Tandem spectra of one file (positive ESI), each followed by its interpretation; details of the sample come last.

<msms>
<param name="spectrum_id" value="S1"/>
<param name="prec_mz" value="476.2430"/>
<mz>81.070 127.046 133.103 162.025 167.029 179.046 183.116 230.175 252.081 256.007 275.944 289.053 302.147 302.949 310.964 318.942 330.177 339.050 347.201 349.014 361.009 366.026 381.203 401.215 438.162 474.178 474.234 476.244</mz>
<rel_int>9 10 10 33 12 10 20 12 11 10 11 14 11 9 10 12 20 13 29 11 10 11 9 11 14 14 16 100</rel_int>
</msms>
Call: Losses from the precursor: C5H7NO3 to 347.201. Low-mass fragments fit 133.103 C10H13+, 81.070 C6H9+. It comes off at 2.4 min.

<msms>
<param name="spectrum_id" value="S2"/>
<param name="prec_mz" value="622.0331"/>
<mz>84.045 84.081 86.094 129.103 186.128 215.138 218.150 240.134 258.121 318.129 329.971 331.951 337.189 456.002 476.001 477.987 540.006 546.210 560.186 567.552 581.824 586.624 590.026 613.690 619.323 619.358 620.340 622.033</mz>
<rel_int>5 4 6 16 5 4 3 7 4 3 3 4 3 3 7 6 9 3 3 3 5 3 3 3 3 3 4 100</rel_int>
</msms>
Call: Low-mass fragments fit 84.081 C5H10N+, 84.045 C4H6NO+. It comes off at 1.9 min.

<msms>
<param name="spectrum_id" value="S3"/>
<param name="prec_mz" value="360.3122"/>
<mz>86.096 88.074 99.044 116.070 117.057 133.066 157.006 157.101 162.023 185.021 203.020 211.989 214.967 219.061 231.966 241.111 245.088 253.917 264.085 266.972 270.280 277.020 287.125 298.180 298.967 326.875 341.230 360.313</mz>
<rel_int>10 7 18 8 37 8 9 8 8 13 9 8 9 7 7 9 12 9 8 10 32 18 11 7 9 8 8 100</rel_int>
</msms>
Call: Low-mass fragments fit 116.070 C5H10NO2+, 86.096 C5H12N+. It comes off at 3.0 min.

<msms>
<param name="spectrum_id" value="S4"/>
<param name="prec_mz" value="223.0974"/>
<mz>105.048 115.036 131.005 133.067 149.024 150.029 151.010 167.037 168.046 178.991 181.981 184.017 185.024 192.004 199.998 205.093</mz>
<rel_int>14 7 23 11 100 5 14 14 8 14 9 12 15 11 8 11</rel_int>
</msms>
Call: Ion C12H15O4+, likely [M+H]+ of C12H14O4; structure open. Much of the strong signal is not assigned to this ion. It comes off at 2.8 min.

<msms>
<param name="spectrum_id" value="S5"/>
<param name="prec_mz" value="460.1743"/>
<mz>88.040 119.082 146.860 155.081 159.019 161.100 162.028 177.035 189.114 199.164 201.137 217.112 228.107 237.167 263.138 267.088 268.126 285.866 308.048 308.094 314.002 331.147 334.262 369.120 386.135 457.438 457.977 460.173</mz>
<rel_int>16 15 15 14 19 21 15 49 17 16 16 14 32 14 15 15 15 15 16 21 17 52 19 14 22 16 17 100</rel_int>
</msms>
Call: Low-mass fragments fit 88.040 C3H6NO2+. It comes off at 2.1 min.

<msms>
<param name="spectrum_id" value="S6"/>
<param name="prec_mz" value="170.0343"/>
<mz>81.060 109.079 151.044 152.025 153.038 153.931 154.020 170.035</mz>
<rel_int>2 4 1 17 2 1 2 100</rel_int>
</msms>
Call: Best ion formula, uncertain: C4H9KN3O2+. Another ion of the same compound would help confirm this. It comes off at 0.3 min.

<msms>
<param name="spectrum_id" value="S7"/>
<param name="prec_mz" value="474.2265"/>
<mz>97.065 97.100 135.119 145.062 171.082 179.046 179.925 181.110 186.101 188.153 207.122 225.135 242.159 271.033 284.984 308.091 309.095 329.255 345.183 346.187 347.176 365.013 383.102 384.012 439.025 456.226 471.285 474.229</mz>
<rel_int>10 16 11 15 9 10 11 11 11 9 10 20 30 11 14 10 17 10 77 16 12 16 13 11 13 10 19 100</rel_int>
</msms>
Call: Losses from the precursor: C5H7NO3 to 345.183. Low-mass fragments fit 135.119 C10H15+, 97.100 C7H13+. It comes off at 2.3 min.

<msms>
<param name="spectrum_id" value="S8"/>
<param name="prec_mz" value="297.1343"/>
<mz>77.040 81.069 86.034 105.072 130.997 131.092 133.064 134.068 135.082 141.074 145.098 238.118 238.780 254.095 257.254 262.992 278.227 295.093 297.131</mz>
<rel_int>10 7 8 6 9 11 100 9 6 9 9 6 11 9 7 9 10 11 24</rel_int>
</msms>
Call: Ranked ion formulas (unconfirmed): C16H17N4O2+ (score 0.22, explains 55%). It comes off at 3.1 min.

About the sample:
Organism or sample type: Mus musculus
Instrument: Bruker impact HD (Q-TOF)
This injection: material: fetal brain; time: embryonic day 17.5
Project: Maternal and fetal metabolites during MIA (mouse) Streptomycin/control E17.5
MassIVE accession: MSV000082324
